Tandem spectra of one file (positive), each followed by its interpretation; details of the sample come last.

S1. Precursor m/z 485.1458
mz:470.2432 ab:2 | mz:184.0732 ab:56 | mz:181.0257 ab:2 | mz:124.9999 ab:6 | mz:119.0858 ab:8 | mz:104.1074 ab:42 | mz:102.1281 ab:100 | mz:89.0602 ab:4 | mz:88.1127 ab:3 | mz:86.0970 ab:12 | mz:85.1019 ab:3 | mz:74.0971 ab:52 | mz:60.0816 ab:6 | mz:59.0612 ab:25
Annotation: By mass alone: 119.0858 C9H11+, 104.1074 C5H14NO+, 102.1281 C6H16N+, 86.0970 C5H12N+, 74.0971 C4H12N+, 60.0816 C3H10N+, 59.0612 C2H7N2+. No confident formula. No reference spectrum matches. tR 55 s.

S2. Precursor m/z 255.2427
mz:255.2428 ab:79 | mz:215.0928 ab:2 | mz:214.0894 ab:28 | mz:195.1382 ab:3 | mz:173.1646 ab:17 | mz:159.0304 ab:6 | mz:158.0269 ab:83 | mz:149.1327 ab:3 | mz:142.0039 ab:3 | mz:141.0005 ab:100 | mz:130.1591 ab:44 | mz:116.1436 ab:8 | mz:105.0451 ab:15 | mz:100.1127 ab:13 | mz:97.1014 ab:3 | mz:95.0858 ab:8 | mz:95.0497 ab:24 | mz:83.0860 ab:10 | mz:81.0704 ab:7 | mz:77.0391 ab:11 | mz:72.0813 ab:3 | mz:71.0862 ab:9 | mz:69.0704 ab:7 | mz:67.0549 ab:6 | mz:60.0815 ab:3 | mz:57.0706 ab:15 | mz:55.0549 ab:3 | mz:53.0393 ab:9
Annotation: By mass alone: 130.1591 C8H20N+, 116.1436 C7H18N+, 100.1127 C6H14N+, 95.0858 C7H11+, 83.0860 C6H11+, 81.0704 C6H9+, 71.0862 C5H11+, 69.0704 C5H9+, 67.0549 C5H7+, 57.0706 C4H9+, 53.0393 C4H5+. No confident formula. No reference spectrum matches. tR 75 s.

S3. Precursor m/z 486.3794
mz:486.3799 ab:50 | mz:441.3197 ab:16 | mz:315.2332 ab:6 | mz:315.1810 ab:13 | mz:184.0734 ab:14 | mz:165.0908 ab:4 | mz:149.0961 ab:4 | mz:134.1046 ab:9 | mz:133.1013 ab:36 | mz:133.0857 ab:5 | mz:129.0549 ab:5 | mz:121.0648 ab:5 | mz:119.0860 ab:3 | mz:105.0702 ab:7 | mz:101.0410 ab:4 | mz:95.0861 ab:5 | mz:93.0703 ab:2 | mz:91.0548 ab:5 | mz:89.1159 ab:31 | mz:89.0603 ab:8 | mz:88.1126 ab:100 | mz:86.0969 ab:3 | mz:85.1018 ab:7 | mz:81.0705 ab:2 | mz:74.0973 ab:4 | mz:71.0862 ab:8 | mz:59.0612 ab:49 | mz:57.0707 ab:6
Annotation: Best ion formula, uncertain: C27H52NO6+. A better scan would help confirm this. Estimated probability 0.79. tR 86 s.
Assigned peaks: 57.0707 = C4H9+ | 71.0862 = C5H11+ | 85.1018 = C6H13+ | 91.0548 = C7H7+ | 95.0861 = C7H11+ | 105.0702 = C8H9+ | 121.0648 = C8H9O+ | 129.0549 = C6H9O3+ | 133.1013 = C10H13+ | 149.0961 = C10H13O+ | 165.0908 = C10H13O2+ | 315.1810 = C16H27O6+ | 486.3799 = C27H52NO6+ precursor

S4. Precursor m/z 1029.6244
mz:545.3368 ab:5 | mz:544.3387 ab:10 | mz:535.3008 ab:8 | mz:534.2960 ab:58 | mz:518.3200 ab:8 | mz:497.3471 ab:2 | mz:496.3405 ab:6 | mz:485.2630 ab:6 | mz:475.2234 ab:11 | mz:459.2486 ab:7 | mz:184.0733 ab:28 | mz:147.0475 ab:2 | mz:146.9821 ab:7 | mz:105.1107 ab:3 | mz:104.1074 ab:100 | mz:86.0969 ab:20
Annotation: Best ion formula, uncertain: C48H100KN2O14P2+. Another ion of the same compound would help confirm this. Estimated probability 0.88. tR 94 s.
Assigned peaks: 86.0969 = C5H12N+ | 104.1074 = C5H14NO+

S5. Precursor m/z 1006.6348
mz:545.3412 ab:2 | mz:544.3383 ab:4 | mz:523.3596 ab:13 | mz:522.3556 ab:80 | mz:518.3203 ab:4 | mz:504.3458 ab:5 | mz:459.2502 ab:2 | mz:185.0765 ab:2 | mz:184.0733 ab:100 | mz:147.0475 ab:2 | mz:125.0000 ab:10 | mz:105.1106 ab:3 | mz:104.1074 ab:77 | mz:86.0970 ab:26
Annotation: By mass alone: 104.1074 C5H14NO+, 86.0970 C5H12N+. No confident formula. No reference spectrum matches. tR 97 s.

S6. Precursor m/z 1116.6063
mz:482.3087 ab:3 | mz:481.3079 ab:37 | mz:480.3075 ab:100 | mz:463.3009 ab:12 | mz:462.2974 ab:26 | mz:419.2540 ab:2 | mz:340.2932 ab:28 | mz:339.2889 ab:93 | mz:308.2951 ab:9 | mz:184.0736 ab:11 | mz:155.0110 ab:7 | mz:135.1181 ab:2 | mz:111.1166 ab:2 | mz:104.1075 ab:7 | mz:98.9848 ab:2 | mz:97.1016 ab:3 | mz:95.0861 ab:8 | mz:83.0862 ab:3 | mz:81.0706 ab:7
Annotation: By mass alone: 104.1075 C5H14NO+, 95.0861 C7H11+, 81.0706 C6H9+. No confident formula. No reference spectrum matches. tR 104 s.

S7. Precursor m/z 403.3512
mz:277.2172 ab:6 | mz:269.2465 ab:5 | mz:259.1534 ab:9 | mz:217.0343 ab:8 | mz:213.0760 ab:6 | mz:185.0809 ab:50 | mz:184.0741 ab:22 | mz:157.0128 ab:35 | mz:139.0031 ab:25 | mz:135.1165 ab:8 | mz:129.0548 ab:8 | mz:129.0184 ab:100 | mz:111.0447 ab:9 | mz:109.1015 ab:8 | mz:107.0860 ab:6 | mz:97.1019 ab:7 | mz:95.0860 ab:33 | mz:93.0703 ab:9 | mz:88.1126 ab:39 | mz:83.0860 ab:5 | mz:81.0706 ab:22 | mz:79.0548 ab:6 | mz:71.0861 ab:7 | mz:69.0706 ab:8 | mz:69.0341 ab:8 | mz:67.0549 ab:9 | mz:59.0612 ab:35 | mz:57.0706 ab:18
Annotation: By mass alone: 135.1165 C10H15+, 111.0447 C6H7O2+, 109.1015 C8H13+, 107.0860 C8H11+, 97.1019 C7H13+, 95.0860 C7H11+, 93.0703 C7H9+, 88.1126 C5H14N+, 83.0860 C6H11+, 81.0706 C6H9+, 79.0548 C6H7+, 71.0861 C5H11+, 69.0706 C5H9+, 69.0341 C4H5O+, 67.0549 C5H7+, 59.0612 C2H7N2+, 57.0706 C4H9+. No confident formula. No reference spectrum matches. tR 115 s.

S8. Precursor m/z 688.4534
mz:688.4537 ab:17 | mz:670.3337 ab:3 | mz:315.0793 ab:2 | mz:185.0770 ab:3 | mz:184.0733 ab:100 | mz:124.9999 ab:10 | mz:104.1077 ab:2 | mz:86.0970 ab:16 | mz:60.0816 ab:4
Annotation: Best ion formula, uncertain: C36H67NO9P+. Class: Glycerophospholipids. Estimated probability 0.88. tR 127 s.
Assigned peaks: 60.0816 = C3H10N+ | 86.0970 = C5H12N+ | 124.9999 = C2H6O4P+ | 688.4537 = C36H67NO9P+ precursor

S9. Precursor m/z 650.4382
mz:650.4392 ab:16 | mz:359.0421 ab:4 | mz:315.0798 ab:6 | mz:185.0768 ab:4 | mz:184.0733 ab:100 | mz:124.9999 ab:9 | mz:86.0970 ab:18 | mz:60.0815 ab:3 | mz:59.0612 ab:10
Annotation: A weak lead: PC 25:1;O, C33H65NO9P, [M]+. Estimated probability 0.69. tR 140 s.
Assigned peaks: 86.0970 = C5H12N+ | 124.9999 = C2H6O4P+ | 650.4392 = C33H65NO9P+ precursor

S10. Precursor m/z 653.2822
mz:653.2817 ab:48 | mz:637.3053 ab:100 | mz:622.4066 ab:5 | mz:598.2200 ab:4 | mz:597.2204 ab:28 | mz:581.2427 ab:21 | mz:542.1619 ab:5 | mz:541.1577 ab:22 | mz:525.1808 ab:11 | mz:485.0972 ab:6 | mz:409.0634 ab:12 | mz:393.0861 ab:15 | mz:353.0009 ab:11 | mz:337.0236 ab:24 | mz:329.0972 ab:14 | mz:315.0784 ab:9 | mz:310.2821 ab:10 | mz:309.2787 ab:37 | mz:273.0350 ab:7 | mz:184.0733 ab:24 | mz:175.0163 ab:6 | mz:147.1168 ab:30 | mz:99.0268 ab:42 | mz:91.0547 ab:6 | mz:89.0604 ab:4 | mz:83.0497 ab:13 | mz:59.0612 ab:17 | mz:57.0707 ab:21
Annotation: By mass alone: 147.1168 C11H15+, 91.0547 C7H7+, 83.0497 C5H7O+, 59.0612 C2H7N2+, 57.0707 C4H9+. No confident formula. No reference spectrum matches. tR 154 s.

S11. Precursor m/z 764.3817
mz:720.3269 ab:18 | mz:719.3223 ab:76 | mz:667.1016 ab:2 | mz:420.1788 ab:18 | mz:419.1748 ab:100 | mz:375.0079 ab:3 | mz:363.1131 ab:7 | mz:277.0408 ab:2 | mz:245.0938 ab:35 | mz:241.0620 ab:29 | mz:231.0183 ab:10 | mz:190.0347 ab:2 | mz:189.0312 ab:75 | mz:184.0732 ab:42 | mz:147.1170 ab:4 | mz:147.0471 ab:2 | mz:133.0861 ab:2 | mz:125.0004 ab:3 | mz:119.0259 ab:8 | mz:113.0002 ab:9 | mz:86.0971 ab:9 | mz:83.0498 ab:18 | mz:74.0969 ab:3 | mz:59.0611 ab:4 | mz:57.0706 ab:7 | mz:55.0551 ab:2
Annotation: By mass alone: 86.0971 C5H12N+, 83.0498 C5H7O+, 57.0706 C4H9+. No confident formula. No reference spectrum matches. tR 165 s.

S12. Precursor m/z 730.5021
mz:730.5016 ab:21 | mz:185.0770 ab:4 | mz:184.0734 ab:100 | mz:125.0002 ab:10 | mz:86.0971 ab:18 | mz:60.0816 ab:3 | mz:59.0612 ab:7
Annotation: By mass alone: 86.0971 C5H12N+, 59.0612 C2H7N2+. No confident formula. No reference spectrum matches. tR 184 s.

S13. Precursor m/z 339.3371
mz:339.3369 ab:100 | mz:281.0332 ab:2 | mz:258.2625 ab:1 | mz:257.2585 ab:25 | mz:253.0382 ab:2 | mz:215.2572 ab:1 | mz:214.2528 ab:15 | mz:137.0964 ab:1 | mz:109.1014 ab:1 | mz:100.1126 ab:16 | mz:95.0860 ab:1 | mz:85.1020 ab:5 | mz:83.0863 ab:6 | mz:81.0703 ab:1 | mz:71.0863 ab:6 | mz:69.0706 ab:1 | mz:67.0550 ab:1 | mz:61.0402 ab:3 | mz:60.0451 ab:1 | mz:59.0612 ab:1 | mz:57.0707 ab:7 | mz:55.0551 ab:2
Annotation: Likely 1-cyclohexyl-3-tetradecylurea, CCCCCCCCCCCCCCNC(=O)NC1CCCCC1 or a close isomer (C21H42N2O, [M+H]+). Class: Organic carbonic acids and derivatives. Estimated probability 0.78. tR 186 s.
Assigned peaks: 55.0551 = C4H7+ | 57.0707 = C4H9+ | 59.0612 = C2H7N2+ | 69.0706 = C5H9+ | 71.0863 = C5H11+ | 83.0863 = C6H11+ | 85.1020 = C6H13+ | 100.1126 = C6H14N+ | 214.2528 = C14H32N+ | 257.2585 = C15H33N2O+ | 339.3369 = C21H43N2O+ precursor
Chance of each structure for C21H42N2O [M+H]+: 1-cyclohexyl-3-tetradecylurea, CCCCCCCCCCCCCCNC(=O)NC1CCCCC1 0.78 | not listed 0.22

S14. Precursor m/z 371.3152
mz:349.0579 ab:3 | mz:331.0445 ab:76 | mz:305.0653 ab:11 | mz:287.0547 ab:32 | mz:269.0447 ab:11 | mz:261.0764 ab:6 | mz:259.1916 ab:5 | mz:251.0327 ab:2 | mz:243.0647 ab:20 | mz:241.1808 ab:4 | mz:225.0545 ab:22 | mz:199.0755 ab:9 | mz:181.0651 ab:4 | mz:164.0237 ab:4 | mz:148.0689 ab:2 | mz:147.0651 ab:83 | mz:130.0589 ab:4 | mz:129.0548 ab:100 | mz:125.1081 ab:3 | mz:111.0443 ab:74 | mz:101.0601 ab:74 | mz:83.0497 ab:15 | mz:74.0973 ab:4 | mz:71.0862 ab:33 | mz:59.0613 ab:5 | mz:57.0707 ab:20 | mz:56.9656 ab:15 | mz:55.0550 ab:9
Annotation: Likely Di(2-ethylhexyl) adipate, CCCCC(CC)COC(=O)CCCCC(=O)OCC(CC)CCCC or a close isomer (C22H42O4, [M+H]+). Class: Fatty Acyls. Estimated probability 0.89. tR 221 s.
Assigned peaks: 55.0550 = C4H7+ | 57.0707 = C4H9+ | 71.0862 = C5H11+ | 83.0497 = C5H7O+ | 101.0601 = C5H9O2+ | 111.0443 = C6H7O2+ | 129.0548 = C6H9O3+ | 147.0651 = C6H11O4+ | 241.1808 = C14H25O3+ | 259.1916 = C14H27O4+
Chance of each structure for C22H42O4 [M+H]+: Di(2-ethylhexyl) adipate, CCCCC(CC)COC(=O)CCCCC(=O)OCC(CC)CCCC 0.42 | not listed 0.58

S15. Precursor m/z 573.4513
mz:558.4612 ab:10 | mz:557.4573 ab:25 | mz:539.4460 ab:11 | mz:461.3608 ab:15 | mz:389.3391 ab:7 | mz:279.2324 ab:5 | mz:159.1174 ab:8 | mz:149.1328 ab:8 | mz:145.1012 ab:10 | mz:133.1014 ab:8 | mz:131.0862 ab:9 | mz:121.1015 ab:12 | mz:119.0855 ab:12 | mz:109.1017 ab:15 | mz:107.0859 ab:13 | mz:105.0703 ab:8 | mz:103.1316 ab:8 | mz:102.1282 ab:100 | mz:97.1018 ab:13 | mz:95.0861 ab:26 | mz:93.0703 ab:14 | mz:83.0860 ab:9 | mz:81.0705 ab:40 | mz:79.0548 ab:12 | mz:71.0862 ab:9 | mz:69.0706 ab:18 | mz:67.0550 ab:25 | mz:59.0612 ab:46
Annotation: By mass alone: 159.1174 C12H15+, 149.1328 C11H17+, 145.1012 C11H13+, 133.1014 C10H13+, 131.0862 C10H11+, 121.1015 C9H13+, 119.0855 C9H11+, 109.1017 C8H13+, 107.0859 C8H11+, 105.0703 C8H9+, 102.1282 C6H16N+, 97.1018 C7H13+, 95.0861 C7H11+, 93.0703 C7H9+, 83.0860 C6H11+, 81.0705 C6H9+, 79.0548 C6H7+, 71.0862 C5H11+, 69.0706 C5H9+, 67.0550 C5H7+, 59.0612 C2H7N2+. No confident formula. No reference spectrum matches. tR 233 s.

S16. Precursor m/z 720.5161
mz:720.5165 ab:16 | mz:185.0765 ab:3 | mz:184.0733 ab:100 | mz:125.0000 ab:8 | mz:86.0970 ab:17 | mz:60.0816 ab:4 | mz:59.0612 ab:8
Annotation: By mass alone: 86.0970 C5H12N+, 59.0612 C2H7N2+. No confident formula. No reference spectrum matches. tR 249 s.

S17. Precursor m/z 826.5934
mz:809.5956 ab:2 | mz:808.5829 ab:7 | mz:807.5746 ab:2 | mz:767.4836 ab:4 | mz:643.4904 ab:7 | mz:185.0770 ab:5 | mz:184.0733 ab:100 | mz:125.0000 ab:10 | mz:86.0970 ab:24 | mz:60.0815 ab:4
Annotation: C46H85NO9P+; most likely C46H84NO9P as [M+H]+. No structure assigned. Class: Glycerophospholipids. Estimated probability 0.86. tR 252 s.
Assigned peaks: 60.0815 = C3H10N+ | 86.0970 = C5H12N+ | 125.0000 = C2H6O4P+ | 643.4904 = C33H72O9P+

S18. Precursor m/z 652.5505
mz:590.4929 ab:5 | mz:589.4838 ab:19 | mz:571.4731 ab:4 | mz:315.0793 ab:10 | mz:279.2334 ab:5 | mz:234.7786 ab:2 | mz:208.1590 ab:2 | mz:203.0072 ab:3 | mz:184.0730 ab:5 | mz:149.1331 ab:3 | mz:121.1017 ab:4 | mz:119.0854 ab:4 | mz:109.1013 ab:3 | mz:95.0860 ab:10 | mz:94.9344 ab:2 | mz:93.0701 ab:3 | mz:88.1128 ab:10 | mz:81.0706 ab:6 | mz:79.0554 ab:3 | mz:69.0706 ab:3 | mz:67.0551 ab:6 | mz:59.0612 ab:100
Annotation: Best ion formula, uncertain: C39H74NO6+. Some main peaks are unassigned, so the spectrum may be mixed. tR 255 s.

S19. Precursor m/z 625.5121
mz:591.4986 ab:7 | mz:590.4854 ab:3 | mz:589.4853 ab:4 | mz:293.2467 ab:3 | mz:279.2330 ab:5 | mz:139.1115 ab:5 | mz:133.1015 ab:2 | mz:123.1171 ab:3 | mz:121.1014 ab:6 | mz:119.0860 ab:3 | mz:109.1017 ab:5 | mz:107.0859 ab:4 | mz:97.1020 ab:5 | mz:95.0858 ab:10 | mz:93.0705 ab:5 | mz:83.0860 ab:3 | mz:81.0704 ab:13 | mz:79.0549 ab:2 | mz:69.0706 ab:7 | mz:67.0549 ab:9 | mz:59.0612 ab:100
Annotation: By mass alone: 121.1014 C9H13+, 109.1017 C8H13+, 97.1020 C7H13+, 95.0858 C7H11+, 93.0705 C7H9+, 81.0704 C6H9+, 69.0706 C5H9+, 67.0549 C5H7+, 59.0612 C2H7N2+. No confident formula. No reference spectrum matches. tR 281 s.

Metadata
Organism or sample type: Homo sapiens
Preparation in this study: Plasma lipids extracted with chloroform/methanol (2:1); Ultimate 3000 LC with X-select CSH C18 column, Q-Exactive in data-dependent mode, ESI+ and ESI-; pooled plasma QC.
Extract: chloroform/methanol (2:1)
Material: plasma
Project: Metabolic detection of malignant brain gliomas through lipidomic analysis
Keywords: Malignant brain gliomas, Lipidomics
